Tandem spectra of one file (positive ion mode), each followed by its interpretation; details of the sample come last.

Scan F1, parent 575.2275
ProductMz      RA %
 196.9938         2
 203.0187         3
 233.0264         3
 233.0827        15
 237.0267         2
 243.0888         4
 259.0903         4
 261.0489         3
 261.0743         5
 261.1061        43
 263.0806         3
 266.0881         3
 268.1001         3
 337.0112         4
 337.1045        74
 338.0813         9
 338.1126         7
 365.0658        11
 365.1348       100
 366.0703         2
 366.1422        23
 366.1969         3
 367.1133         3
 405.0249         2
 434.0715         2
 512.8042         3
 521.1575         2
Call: Ion C31H36NaO9+, likely [M+Na]+ of C31H36O9; structure open. RT = 4.3 min.
Annotated peaks: 233.0827 C13H13O4+

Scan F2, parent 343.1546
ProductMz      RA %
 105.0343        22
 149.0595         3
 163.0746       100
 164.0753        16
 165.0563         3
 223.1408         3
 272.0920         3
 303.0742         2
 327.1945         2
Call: [M+H]+ of C20H22O5; probably Di(propylene glycol) dibenzoate, CC(COCC(C)OC(=O)c1ccccc1)OC(=O)c1ccccc1 or a near isomer. This scan alone may not settle the call. RT = 4.2 min.
Ranked candidates for C20H22O5 [M+H]+: Di(propylene glycol) dibenzoate, CC(COCC(C)OC(=O)c1ccccc1)OC(=O)c1ccccc1 42% | 3-(3-benzoyloxypropoxy)propyl benzoate, O=C(OCCCOCCCOC(=O)c1ccccc1)c1ccccc1 4% | 2-(2-benzoyloxypropoxy)propyl benzoate, CC(COC(=O)c1ccccc1)OCC(C)OC(=O)c1ccccc1 3% | something else 51%
Annotated peaks: 163.0746 C10H11O2+ | 105.0343 C7H5O+

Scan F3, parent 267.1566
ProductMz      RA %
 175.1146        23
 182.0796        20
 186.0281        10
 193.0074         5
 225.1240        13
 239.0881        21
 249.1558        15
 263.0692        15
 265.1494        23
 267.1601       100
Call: Tentative composition C15H23O4+. This scan alone may not settle the call. RT = 4.3 min

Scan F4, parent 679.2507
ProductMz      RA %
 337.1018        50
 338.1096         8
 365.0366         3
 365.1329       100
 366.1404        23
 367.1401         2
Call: Tentative composition C35H35N8O5S+. This scan alone may not settle the call. RT = 3.8 min.
Ranked candidates for C35H34N8O5S [M+H]+: [C-]#[N+]C(=Cc1cc2c(s1)-c1ccc(N(C)CCOC(=O)NCc3ccc(COc4nc(N)nc5nc[nH]c45)cc3)cc1C2(C)C)C(=O)OC 18% | COC(=O)C(C#N)=Cc1cc2c(s1)-c1ccc(N(C)CCOC(=O)NCc3ccc(COc4nc(N)nc5nc[nH]c45)cc3)cc1C2(C)C 10% | something else 72%

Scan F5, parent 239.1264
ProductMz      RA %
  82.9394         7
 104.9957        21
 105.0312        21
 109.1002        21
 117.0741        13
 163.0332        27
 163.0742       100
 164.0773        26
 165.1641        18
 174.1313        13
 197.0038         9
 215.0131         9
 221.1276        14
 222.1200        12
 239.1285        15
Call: Ion formula C13H19O4+; adduct and structure open. This scan alone may not settle the call. RT = 4.0 min

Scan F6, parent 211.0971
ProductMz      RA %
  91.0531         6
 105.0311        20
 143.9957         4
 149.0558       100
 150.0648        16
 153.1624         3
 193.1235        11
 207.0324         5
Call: Ion formula C11H15O4+; adduct and structure open. This scan alone may not settle the call. Much of the strong signal is not assigned to this ion. RT = 4.3 min

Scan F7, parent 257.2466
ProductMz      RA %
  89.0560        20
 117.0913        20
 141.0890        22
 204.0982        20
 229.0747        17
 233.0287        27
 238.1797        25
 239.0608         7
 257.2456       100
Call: Tentative composition C16H33O2+. This scan alone may not settle the call. RT = 3.9 min

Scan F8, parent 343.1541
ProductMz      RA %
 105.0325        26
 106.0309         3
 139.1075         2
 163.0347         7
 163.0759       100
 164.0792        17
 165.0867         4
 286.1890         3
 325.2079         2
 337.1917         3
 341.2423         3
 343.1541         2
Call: Tentatively Di(propylene glycol) dibenzoate, CC(COCC(C)OC(=O)c1ccccc1)OC(=O)c1ccccc1 (C20H22O5, [M+H]+). This scan alone may not settle the call. RT = 4.3 min.
Ranked candidates for C20H22O5 [M+H]+: Di(propylene glycol) dibenzoate, CC(COCC(C)OC(=O)c1ccccc1)OC(=O)c1ccccc1 56% | 2-(2-benzoyloxypropoxy)propyl benzoate, CC(COC(=O)c1ccccc1)OCC(C)OC(=O)c1ccccc1 7% | 3-(3-benzoyloxypropoxy)propyl benzoate, O=C(OCCCOCCCOC(=O)c1ccccc1)c1ccccc1 5% | something else 32%
Annotated peaks: 343.1541 C20H23O5+ precursor | 163.0759 C10H11O2+ | 105.0325 C7H5O+

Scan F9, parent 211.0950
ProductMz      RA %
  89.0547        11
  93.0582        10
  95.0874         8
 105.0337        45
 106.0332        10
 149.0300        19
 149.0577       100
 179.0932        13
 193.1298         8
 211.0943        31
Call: Ion formula C11H15O4+; adduct and structure open. This scan alone may not settle the call. Much of the strong signal is not assigned to this ion. RT = 4.2 min

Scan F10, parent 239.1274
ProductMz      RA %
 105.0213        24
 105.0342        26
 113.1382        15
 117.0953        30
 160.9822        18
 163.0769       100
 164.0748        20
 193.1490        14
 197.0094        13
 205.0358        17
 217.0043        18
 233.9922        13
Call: Ion formula C13H19O4+; adduct and structure open. This scan alone may not settle the call. Much of the strong signal is not assigned to this ion. RT = 3.9 min

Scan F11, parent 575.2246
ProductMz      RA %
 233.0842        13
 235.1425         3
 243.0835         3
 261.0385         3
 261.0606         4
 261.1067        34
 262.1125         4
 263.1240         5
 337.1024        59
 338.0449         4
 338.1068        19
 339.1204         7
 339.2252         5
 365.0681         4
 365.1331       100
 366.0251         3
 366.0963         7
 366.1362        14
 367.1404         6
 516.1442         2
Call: Ion C31H36NaO9+, likely [M+Na]+ of C31H36O9; structure open. RT = 4.3 min.
Annotated peaks: 365.1331 C20H22NaO5+ | 337.1024 C18H18NaO5+ | 263.1240 C13H20NaO4+

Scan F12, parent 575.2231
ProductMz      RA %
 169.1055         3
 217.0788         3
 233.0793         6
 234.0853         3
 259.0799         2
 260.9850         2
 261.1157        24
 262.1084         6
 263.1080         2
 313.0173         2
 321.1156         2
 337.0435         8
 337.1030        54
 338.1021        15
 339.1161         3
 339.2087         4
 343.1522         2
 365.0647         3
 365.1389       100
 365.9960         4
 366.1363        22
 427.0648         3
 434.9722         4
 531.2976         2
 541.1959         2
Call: Ion C31H36NaO9+, likely [M+Na]+ of C31H36O9; structure open. RT = 3.8 min.
Annotated peaks: 337.1030 C18H18NaO5+

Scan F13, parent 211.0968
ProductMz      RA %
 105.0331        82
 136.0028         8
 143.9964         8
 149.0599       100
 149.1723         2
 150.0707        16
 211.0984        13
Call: [M+H]+ of C11H14O4, probably 2-(2-Hydroxyethoxy)ethyl benzoate, O=C(OCCOCCO)c1ccccc1. Class: Benzene and substituted derivatives. RT = 4.2 min.
Ranked candidates for C11H14O4 [M+H]+: 2-(2-Hydroxyethoxy)ethyl benzoate, O=C(OCCOCCO)c1ccccc1 74% | something else 26%
Annotated peaks: 211.0984 C11H15O4+ precursor | 149.0599 C9H9O2+ (piece *CCOC(=O)c1ccccc1) | 105.0331 C7H5O+ benzoyl

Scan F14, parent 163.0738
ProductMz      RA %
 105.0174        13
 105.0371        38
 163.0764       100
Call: Ion formula C10H11O2+; adduct and structure open. This scan alone may not settle the call. RT = 4.3 min

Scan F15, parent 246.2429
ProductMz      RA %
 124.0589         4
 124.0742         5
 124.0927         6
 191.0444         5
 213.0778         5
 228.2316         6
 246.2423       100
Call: Tentative composition C14H32NO2+. This scan alone may not settle the call. RT = 4.0 min

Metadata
Mass spectrometer: maXis
Run type: blank
Method: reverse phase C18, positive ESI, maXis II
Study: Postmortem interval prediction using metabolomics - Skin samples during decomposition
